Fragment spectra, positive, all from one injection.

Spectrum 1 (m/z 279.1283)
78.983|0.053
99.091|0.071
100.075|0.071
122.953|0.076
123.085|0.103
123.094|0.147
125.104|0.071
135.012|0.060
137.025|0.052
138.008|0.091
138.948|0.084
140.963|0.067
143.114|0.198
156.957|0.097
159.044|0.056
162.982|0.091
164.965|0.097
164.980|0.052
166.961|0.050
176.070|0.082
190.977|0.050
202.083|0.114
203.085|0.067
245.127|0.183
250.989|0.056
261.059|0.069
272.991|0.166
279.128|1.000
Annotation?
No formula scored well. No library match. Elutes at 17.8 min. Collision energy 15.

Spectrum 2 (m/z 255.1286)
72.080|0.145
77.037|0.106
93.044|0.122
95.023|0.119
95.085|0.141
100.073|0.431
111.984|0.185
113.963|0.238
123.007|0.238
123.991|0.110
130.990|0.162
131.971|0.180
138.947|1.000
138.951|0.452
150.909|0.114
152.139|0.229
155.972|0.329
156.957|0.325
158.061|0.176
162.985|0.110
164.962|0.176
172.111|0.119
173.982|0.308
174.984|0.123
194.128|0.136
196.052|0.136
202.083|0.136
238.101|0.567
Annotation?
Precursor loses NH3 to 238.101. No formula scored well. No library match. Elutes at 18.1 min. Collision energy 15.

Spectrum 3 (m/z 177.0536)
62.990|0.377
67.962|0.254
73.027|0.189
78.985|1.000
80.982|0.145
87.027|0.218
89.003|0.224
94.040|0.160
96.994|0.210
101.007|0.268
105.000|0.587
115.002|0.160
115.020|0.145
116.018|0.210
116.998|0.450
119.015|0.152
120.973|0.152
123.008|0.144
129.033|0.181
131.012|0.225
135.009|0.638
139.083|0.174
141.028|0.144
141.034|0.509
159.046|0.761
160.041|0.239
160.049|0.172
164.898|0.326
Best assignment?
Precursor loses 2 H2O to 141.034, C2H6O to 131.012. No formula scored well. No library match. Elutes at 18.1 min. Collision energy 15.

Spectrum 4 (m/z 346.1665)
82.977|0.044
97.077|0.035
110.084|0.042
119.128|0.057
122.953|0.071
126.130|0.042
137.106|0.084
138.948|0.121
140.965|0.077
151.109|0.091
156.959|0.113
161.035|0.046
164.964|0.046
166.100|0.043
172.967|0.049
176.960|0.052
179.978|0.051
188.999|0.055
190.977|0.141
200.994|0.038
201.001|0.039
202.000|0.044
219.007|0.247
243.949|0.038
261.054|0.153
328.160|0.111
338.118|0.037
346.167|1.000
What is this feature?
No formula scored well. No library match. Elutes at 18.2 min. Collision energy 15.

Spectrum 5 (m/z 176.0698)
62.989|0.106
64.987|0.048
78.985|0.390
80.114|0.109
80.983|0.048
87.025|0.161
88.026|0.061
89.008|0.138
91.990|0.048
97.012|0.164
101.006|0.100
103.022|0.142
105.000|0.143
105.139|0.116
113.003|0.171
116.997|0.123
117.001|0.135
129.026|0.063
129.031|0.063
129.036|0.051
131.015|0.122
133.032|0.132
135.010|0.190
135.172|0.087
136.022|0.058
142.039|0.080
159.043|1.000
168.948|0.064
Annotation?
Precursor loses NH3 to 159.043, C3H9N to 116.997. No formula scored well. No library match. Elutes at 18.2 min. Collision energy 15.

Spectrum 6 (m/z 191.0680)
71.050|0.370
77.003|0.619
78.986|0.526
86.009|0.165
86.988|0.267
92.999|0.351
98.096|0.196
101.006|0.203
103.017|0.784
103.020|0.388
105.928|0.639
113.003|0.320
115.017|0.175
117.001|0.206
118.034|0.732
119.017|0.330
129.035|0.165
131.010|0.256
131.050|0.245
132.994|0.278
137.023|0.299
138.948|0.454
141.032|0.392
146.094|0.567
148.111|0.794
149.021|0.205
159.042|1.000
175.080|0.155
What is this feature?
Precursor loses CH4O to 159.042, C3H6 to 149.021. No formula scored well. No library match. Elutes at 18.3 min. Collision energy 15.

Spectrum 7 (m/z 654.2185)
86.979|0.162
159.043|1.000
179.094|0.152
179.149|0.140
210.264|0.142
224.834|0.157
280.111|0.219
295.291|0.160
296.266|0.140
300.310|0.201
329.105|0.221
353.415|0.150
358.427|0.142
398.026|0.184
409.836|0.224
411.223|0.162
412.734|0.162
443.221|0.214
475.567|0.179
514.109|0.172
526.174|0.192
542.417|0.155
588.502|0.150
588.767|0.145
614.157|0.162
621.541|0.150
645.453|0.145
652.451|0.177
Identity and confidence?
Formula candidates: C33H36NO13+ (score 0.13, explains 50%). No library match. Elutes at 18.5 min. Collision energy 15.

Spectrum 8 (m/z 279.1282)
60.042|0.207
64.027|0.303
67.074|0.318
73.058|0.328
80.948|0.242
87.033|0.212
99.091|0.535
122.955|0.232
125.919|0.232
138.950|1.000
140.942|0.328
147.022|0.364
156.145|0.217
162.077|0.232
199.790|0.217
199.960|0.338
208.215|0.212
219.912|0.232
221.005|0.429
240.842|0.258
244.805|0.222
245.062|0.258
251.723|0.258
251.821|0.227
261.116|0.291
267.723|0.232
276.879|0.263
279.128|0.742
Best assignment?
Precursor loses H2O to 261.116. No formula scored well. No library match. Elutes at 19.0 min. Collision energy 15.

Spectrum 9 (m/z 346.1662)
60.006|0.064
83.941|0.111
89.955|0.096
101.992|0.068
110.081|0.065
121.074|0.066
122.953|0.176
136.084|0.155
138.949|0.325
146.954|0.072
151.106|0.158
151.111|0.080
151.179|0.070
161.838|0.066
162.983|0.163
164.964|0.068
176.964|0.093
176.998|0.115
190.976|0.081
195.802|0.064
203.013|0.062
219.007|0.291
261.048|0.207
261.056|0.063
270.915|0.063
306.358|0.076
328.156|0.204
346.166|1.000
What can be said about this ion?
Precursor loses H2O to 328.156. No formula scored well. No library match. Elutes at 19.4 min. Collision energy 15.

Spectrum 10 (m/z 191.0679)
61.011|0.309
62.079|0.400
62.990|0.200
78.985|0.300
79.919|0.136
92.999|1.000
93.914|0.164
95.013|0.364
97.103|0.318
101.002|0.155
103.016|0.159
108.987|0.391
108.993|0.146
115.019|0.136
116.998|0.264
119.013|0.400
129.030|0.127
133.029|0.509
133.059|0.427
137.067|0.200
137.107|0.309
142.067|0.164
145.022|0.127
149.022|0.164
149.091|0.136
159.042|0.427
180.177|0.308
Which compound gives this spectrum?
Precursor loses CH4O to 159.042, C3H6 to 149.022. No formula scored well. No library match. Elutes at 19.7 min. Collision energy 15.

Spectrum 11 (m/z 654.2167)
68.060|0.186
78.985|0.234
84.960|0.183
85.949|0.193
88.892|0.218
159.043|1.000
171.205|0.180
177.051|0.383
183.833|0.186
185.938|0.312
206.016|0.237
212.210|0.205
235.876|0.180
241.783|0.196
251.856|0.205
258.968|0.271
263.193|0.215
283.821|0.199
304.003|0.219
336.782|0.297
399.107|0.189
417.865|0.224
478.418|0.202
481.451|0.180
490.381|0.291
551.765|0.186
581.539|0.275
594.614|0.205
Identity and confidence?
No formula scored well. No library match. Elutes at 19.9 min. Collision energy 15.

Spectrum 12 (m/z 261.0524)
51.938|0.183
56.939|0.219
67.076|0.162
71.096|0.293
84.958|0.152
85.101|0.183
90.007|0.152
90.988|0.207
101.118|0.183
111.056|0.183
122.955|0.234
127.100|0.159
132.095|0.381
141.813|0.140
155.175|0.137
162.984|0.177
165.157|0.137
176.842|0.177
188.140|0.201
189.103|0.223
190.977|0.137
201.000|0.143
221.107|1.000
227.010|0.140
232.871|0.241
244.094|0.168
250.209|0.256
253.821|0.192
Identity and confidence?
No formula scored well. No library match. Elutes at 19.9 min. Collision energy 15.

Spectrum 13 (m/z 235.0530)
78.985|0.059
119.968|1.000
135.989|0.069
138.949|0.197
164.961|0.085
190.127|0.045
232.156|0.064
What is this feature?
Formula candidates: C11H11N2O2S+ (score 0.35, explains 43%). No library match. Elutes at 20.0 min. Collision energy 15.

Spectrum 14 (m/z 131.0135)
51.191|0.606
78.985|0.939 <CH3O2S+ (loss of C2H5Na)>
86.950|1.000 <NaO2S+ (loss of C3H8)>
88.743|0.606
116.911|0.606
Which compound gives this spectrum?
Ion formula probably C3H8NaO2S+. Elutes at 20.1 min. Collision energy 15.
Chance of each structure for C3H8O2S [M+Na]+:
- 3-Mercaptopropane-1,2-diol, OCC(O)CS, p=0.30
- other, p=0.70

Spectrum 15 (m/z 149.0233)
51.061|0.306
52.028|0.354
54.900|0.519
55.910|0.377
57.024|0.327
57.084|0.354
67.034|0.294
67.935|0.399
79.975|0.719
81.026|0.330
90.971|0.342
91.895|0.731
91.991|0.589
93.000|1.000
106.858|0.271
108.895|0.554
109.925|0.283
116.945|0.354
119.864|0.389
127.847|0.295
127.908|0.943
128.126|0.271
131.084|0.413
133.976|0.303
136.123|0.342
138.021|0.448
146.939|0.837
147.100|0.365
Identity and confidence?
No formula scored well. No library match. Elutes at 20.4 min. Collision energy 15.

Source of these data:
Instrument: Waters SYNAPT G2-S
